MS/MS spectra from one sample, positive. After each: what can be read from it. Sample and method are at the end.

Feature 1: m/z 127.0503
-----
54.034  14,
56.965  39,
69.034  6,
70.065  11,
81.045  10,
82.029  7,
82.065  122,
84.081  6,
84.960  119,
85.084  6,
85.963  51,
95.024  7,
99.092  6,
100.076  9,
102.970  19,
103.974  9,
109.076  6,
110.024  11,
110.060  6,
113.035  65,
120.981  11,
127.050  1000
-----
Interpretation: Likely formula C5H6N2O2 ([M+H]+, ion C5H7N2O2+). Elutes at 0.3 min.

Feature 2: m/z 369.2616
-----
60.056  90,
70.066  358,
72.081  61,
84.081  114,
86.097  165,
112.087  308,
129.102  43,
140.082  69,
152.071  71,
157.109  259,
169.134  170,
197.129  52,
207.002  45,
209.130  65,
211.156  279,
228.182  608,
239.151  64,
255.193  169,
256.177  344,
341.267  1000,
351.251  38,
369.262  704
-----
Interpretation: Tentative composition C17H33N6O3+. Another ion of the same compound would help confirm this. Confidence 0.66. Elutes at 0.7 min.
Peaks: 369.262 C17H33N6O3+ (precursor); 341.267 C16H33N6O2+ (CO lost); 256.177 C11H22N5O2+ (C6H11NO lost); 255.193 C11H23N6O+ (C6H10O2 lost); 239.151 C11H19N4O2+ (C6H14N2O lost); 228.182 C10H22N5O+ (C7H11NO2 lost); 211.156 C10H19N4O+ (C7H14N2O2 lost); 209.130 C11H17N2O2+ (C6H16N4O lost); 197.129 C10H17N2O2+ (C7H16N4O lost); 169.134 C9H17N2O+; 157.109 C6H13N4O+; 152.071 C8H10NO2+; 140.082 C6H10N3O+; 129.102 C6H13N2O+; 112.087 C5H10N3+; 86.097 C5H12N+; 84.081 C5H10N+; 72.081 C4H10N+; 70.066 C4H8N+

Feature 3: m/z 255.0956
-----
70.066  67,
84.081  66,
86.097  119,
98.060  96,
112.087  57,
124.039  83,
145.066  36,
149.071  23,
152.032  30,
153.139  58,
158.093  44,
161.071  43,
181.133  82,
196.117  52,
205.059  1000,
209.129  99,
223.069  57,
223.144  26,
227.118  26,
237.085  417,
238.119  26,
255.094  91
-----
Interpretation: Neutral losses: H2O to 237.085. Low-mass fragments fit 112.087 C5H10N3+, 98.060 C5H8NO+, 86.097 C5H12N+, 84.081 C5H10N+, 70.066 C4H8N+. Ranked ion formulas (unconfirmed): C9H16N2NaO5+ 0.26. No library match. Elutes at 0.6 min.

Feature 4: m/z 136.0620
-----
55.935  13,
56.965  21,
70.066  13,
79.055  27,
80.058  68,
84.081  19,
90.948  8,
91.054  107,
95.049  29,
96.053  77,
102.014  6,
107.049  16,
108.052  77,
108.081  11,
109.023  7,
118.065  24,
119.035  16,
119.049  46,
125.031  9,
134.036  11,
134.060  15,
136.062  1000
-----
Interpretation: Tentative composition C5H6N5+. Elutes at 1.0 min.

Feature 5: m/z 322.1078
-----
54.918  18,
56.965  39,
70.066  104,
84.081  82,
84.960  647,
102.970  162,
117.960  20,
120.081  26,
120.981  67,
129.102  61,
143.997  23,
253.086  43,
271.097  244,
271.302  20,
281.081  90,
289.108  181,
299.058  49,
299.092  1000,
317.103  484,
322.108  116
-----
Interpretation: Likely calcium adduct ion: CaC13H20N3O4+. Confidence 0.53. Elutes at 1.6 min.

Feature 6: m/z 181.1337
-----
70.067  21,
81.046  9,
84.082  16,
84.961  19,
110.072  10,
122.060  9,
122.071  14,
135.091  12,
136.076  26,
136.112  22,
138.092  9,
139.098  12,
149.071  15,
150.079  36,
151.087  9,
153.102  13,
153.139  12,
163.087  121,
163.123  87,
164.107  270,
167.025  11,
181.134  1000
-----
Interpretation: Likely formula C10H16N2O ([M+H]+, ion C10H17N2O+). Confidence 0.82. Elutes at 0.4 min.
Peaks: 181.134 C10H17N2O+ (precursor); 164.107 C10H14NO+ (NH3 lost); 163.123 C10H15N2+ (H2O lost); 153.139 C9H17N2+ (CO lost); 153.102 C8H13N2O+ (C2H4 lost); 136.112 C9H14N+ (CH3NO lost); 136.076 C8H10NO+ (C2H7N lost); 135.091 C8H11N2+ (C2H6O lost)

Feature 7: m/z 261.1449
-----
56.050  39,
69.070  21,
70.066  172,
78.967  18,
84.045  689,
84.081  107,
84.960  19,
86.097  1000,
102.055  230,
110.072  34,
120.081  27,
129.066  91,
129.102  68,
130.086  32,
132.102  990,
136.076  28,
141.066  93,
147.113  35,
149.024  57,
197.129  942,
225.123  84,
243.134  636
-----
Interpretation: Tentatively Glu-Leu, CC(C)CC(NC(=O)C(N)CCC(=O)O)C(=O)O or a related isomer (C11H20N2O5, [M+H]+). Likely class: Carboxylic acids and derivatives. Confidence 0.52. Elutes at 0.6 min.
Ranked candidates for C11H20N2O5 [M+H]+: Glu-Leu, CC(C)CC(NC(=O)C(N)CCC(=O)O)C(=O)O: 34%; glutamylisoleucine, CCC(C)C(NC(=O)C(N)CCC(=O)O)C(=O)O: 4%; something else: 62%
Peaks: 243.134 C11H19N2O4+ (H2O lost); 225.123 C11H17N2O3+ (2 H2O lost); 197.129 C10H17N2O2+ (CH2O2 + H2O lost); 141.066 C6H9N2O2+ (C5H12O3 lost); 132.102 C6H14NO2+ (C5H7NO3 lost); 129.102 C6H13N2O+ (C5H8O4 lost); 129.066 C5H9N2O2+ (C6H12O3 lost); 102.055 C4H8NO2+ (C7H13NO3 lost); 86.097 C5H12N+ (C6H9NO5 lost); 84.081 C5H10N+ (C6H11NO5 lost); 84.045 C4H6NO+ (C7H15NO4 lost); 70.066 C4H8N+ (C7H13NO5 lost)

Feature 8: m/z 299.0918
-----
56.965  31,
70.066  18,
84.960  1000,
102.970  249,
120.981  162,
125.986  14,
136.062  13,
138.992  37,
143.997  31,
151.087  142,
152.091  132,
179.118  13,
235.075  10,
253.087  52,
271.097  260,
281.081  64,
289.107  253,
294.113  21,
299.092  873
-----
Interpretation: Likely calcium adduct ion: CaC11H19N2O5+. Confidence 0.66. Elutes at 1.4 min.

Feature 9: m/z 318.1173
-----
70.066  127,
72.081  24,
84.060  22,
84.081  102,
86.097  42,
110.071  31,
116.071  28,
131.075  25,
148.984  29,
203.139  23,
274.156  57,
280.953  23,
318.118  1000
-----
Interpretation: Likely formula C12H17N5O4 ([M+Na]+, ion C12H17N5NaO4+). Another ion of the same compound would help confirm this. Confidence 0.80. Elutes at 0.9 min.
Peaks: 318.118 C12H17N5NaO4+ (precursor); 116.071 C5H10NO2+; 110.071 C5H8N3+; 86.097 C5H12N+; 84.081 C5H10N+; 72.081 C4H10N+; 70.066 C4H8N+

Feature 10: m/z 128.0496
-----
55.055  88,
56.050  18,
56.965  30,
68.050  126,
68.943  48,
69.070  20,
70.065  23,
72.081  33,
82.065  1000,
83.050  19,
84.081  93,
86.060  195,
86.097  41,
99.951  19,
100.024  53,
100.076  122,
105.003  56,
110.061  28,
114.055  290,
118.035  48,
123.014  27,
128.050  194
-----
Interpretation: The ion is C9H6N+. Another ion of the same compound would help confirm this. Some main peaks are unassigned, so the spectrum may be mixed. Elutes at 0.8 min.

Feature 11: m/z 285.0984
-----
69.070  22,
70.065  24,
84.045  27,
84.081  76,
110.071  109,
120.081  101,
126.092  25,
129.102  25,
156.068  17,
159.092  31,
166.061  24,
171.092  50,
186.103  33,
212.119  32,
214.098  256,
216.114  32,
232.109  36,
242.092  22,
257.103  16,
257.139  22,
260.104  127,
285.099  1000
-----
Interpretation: Low-mass fragments fit 171.092 C11H11N2+, 159.092 C10H11N2+, 129.102 C6H13N2O+, 126.092 C7H12NO+, 120.081 C8H10N+, 110.071 C5H8N3+, 84.081 C5H10N+, 84.045 C4H6NO+, 70.065 C4H8N+, 69.070 C5H9+. Formula: undetermined. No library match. Elutes at 0.9 min.

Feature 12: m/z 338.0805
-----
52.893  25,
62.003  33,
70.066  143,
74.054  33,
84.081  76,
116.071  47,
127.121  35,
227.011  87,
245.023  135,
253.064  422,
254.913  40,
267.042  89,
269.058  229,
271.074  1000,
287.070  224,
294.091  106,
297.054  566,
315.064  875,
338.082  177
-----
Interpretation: Neutral losses: CO2 to 294.091. Low-mass fragments fit 84.081 C5H10N+, 70.066 C4H8N+. Formula: undetermined. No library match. Elutes at 1.4 min.

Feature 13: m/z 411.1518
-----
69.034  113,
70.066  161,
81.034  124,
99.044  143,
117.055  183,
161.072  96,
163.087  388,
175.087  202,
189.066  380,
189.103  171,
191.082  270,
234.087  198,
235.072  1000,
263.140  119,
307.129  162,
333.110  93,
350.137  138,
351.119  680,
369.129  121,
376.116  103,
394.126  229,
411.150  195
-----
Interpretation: Neutral losses: NH3 to 394.126. Ranked ion formulas (unconfirmed): C17H23N4O8+ 0.90. If right, neutral C17H22N4O8, [M+H]+. If C17H23N4O8+: assigned ions: 394.126 C17H20N3O8+, 369.129 C16H21N2O8+, 351.119 C16H19N2O7+, 307.129 C15H19N2O5+, 263.140 C14H19N2O3+, 235.072 C11H11N2O4+, 234.087 C11H12N3O3+, 191.082 C10H11N2O2+, 189.103 C11H13N2O+, 189.066 C10H9N2O2+, 175.087 C10H11N2O+, 163.087 C9H11N2O+, 117.055 C5H9O3+, 99.044 C5H7O2+, 81.034 C5H5O+, 70.066 C4H8N+, 69.034 C4H5O+. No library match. Elutes at 0.7 min.

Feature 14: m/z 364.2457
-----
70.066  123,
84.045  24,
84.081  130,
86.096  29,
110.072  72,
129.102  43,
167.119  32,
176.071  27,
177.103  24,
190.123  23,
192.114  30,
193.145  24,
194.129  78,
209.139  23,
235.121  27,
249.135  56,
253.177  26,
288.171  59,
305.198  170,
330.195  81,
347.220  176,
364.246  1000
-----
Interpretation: Neutral losses: NH3 to 347.220. Low-mass fragments fit 129.102 C6H13N2O+, 110.072 C5H8N3+, 86.096 C5H12N+, 84.081 C5H10N+, 84.045 C4H6NO+, 70.066 C4H8N+. Ranked ion formulas (unconfirmed): C17H30N7O2+ 0.39. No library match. Elutes at 0.5 min.

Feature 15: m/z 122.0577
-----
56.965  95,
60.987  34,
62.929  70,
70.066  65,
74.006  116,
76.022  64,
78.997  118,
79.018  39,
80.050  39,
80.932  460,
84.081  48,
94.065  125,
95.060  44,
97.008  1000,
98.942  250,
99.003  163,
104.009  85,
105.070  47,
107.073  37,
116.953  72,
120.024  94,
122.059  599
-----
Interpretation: Low-mass fragments fit 70.066 C4H8N+. Formula: undetermined. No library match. Elutes at 0.6 min.

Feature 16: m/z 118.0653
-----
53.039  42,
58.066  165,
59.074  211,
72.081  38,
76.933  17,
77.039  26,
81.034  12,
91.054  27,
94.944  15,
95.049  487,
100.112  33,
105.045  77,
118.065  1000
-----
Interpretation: The ion is C8H8N+. Elutes at 0.8 min.

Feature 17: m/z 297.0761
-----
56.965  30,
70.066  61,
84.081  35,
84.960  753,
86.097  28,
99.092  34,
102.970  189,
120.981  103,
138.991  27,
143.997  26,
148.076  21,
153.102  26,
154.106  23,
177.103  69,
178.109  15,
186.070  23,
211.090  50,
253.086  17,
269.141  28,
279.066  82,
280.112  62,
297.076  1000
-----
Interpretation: Neutral losses: H2O to 279.066. Low-mass fragments fit 70.066 C4H8N+. Formula: undetermined. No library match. Elutes at 0.8 min.

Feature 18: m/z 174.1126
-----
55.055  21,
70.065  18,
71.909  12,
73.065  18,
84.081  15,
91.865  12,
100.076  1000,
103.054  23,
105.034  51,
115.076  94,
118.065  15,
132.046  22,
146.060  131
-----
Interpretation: Likely formula C8H15NO3 ([M+H]+, ion C8H16NO3+). Confidence 0.87. Elutes at 1.5 min.
Peaks: 115.076 C6H11O2+ (C2H5NO lost); 100.076 C5H10NO+ (C3H6O2 lost)

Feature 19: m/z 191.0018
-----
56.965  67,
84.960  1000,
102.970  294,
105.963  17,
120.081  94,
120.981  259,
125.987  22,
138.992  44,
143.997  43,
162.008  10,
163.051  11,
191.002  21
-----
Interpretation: Likely inorganic or metal-containing ion. Confidence 0.80. Elutes at 0.9 min.

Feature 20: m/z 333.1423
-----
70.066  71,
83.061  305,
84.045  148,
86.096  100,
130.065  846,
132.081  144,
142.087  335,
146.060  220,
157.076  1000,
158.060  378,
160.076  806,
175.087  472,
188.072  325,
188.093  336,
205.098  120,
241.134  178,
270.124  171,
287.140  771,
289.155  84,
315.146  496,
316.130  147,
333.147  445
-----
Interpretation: Low-mass fragments fit 157.076 C10H9N2+, 142.087 C7H12NO2+, 132.081 C9H10N+, 130.065 C9H8N+, 86.096 C5H12N+, 84.045 C4H6NO+, 83.061 C4H7N2+. Formula: undetermined. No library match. Elutes at 1.6 min.

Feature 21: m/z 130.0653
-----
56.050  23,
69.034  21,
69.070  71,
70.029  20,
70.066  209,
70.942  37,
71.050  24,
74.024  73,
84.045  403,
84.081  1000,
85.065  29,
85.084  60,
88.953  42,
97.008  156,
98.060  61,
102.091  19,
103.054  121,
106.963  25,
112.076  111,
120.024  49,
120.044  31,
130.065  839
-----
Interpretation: Tentative composition C9H8N+. Possibly formed in the source. Elutes at 0.5 min.

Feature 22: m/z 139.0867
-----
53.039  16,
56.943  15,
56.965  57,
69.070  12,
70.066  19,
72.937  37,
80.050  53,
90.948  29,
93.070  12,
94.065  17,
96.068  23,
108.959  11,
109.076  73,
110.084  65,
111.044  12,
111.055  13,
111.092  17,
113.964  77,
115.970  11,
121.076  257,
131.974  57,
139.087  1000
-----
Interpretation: Neutral losses: H2O to 121.076, CH2O to 109.076. Low-mass fragments fit 121.076 C7H9N2+, 111.092 C6H11N2+, 111.055 C5H7N2O+, 109.076 C6H9N2+, 94.065 C6H8N+, 80.050 C5H6N+, 70.066 C4H8N+, 53.039 C4H5+. Formula: undetermined. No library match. Elutes at 0.7 min.

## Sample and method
Species named by the depositors: Bacteria
Acquired on: Q Exactive
Study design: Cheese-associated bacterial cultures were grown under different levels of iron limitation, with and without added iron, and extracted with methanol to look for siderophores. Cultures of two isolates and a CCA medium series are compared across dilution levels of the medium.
Run details: treatment: iron added; strain: JB182
Project: Cheese culture extracts 20190516
Tags: cheese, bacteria, siderophore
Repository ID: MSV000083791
